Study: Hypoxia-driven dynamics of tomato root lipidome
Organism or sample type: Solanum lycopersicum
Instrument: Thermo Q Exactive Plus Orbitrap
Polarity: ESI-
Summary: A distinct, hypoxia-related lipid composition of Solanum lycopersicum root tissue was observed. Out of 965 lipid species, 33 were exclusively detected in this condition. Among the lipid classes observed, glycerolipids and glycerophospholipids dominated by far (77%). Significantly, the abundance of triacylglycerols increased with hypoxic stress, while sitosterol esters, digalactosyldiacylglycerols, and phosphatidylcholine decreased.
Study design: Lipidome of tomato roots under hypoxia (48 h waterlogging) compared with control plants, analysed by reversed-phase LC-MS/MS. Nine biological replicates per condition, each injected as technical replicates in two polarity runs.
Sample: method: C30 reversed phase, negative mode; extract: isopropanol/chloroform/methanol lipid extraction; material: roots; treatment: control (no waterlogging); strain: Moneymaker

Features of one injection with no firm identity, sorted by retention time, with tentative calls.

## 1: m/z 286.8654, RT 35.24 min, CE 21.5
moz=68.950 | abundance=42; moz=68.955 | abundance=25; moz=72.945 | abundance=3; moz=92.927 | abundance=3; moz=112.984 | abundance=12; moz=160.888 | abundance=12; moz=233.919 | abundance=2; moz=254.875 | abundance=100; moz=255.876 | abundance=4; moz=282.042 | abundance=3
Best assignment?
Reads as inorganic or metal-containing ion.

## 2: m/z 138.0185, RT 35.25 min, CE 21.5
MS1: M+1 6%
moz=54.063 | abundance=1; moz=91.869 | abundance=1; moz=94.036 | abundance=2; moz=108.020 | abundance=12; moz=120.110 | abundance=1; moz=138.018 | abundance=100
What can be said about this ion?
Reads as inorganic or metal-containing ion. A better scan would help confirm this.

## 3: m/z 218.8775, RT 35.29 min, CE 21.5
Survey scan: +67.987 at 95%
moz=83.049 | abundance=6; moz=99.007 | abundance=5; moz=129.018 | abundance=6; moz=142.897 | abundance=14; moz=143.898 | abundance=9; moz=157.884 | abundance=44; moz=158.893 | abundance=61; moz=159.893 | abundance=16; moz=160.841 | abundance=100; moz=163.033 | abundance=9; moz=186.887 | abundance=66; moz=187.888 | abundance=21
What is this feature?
Reads as inorganic or metal-containing ion.

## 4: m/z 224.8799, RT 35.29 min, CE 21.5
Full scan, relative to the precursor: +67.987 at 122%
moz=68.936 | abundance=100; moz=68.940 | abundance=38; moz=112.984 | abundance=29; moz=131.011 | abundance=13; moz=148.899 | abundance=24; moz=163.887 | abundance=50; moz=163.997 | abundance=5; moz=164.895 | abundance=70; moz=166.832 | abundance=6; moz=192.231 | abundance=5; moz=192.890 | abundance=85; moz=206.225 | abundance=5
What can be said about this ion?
Reads as inorganic or metal-containing ion.

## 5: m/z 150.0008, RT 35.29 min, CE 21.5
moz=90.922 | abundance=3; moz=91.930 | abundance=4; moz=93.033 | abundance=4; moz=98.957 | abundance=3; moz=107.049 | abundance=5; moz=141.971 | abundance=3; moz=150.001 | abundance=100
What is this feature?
Reads as inorganic or metal-containing ion.

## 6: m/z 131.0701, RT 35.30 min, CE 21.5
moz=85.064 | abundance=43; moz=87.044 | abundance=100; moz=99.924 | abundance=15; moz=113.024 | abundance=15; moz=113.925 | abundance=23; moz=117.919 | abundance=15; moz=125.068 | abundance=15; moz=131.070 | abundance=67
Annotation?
Neutral losses: CH2O2 to 85.064. Formula: undetermined. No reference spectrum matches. The spectrum may be mixed.

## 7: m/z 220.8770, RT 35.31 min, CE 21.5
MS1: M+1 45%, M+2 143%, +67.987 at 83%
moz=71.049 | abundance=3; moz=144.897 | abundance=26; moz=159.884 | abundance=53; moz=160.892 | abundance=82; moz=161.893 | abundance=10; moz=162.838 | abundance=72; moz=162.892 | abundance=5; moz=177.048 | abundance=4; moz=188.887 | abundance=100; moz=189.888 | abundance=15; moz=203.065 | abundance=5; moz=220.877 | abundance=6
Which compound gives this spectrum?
Reads as inorganic or metal-containing ion.

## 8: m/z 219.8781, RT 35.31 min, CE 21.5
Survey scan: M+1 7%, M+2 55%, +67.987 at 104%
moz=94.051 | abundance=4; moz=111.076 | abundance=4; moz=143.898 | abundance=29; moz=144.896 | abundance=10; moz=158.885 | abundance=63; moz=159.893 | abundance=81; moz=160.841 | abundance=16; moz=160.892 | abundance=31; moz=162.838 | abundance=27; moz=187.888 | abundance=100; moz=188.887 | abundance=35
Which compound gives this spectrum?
Reads as inorganic or metal-containing ion.

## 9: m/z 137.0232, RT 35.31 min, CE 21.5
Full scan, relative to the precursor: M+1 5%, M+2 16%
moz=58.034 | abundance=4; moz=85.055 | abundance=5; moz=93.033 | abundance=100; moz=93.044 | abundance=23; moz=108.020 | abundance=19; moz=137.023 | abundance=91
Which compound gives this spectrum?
Neutral losses: CO2 to 93.033. Formula: undetermined. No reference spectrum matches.

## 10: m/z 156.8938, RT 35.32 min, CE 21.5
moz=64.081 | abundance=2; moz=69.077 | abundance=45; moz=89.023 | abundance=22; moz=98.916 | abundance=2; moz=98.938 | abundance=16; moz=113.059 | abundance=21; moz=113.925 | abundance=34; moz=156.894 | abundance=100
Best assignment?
Reads as inorganic or metal-containing ion. A better scan would help confirm this. The spectrum may be mixed.

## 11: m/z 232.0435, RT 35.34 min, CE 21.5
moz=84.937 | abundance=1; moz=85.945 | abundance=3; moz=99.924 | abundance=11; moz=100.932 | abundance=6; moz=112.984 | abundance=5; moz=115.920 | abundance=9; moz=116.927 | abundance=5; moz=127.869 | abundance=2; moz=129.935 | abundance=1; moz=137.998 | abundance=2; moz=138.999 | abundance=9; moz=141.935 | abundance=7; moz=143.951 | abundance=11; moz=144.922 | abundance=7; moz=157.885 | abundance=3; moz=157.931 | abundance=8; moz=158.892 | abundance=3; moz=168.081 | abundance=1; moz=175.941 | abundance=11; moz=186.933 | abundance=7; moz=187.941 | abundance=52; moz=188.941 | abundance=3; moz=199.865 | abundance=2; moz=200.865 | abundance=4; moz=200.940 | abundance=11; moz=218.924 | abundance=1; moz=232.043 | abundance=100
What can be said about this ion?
Reads as inorganic or metal-containing ion. The spectrum may be mixed.

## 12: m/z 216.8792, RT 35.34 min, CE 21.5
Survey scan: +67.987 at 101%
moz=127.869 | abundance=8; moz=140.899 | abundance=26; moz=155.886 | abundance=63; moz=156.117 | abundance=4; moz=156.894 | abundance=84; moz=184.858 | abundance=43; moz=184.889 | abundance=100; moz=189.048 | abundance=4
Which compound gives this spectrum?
Reads as inorganic or metal-containing ion.

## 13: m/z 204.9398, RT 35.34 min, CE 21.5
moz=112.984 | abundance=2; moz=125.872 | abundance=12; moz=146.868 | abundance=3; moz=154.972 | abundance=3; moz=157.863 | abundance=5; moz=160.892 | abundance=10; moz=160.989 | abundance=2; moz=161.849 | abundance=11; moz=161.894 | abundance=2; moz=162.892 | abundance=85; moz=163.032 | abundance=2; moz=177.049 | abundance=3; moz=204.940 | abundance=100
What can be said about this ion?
Reads as inorganic or metal-containing ion.

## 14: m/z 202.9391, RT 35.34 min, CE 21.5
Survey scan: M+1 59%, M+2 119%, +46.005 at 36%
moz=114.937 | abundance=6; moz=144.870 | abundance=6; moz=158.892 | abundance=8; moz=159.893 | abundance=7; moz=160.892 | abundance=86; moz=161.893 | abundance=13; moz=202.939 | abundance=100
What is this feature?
Reads as inorganic or metal-containing ion.

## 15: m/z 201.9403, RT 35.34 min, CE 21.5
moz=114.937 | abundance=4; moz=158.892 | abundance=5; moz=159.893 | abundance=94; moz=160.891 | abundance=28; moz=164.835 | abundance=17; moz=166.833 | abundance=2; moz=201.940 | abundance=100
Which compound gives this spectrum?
Reads as inorganic or metal-containing ion.

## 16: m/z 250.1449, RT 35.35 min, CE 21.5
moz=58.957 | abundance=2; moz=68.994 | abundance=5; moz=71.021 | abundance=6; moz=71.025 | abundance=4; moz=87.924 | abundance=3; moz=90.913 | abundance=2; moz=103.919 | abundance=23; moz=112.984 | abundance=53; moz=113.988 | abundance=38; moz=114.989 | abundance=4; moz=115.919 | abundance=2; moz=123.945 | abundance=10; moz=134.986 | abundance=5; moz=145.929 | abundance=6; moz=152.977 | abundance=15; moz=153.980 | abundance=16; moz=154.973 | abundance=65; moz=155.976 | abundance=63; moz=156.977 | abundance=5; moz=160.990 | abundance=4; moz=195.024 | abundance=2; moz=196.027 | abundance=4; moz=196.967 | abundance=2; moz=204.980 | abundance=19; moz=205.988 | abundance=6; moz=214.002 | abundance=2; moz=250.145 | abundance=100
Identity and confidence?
Reads as inorganic or metal-containing ion. The spectrum may be mixed.

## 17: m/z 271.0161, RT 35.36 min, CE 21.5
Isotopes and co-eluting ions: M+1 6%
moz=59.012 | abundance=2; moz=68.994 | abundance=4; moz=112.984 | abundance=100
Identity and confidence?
Reads as inorganic or metal-containing ion. A better scan would help confirm this.

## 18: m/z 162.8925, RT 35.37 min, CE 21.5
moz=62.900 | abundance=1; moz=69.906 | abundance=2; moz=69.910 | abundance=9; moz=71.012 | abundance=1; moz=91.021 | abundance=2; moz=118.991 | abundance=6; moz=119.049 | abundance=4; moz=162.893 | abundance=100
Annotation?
Reads as inorganic or metal-containing ion. A better scan would help confirm this. The spectrum may be mixed.

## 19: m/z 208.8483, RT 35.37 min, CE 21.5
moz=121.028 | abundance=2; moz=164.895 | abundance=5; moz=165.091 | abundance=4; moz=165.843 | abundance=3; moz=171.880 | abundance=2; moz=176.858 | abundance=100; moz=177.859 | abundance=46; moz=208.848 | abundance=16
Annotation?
Reads as inorganic or metal-containing ion.
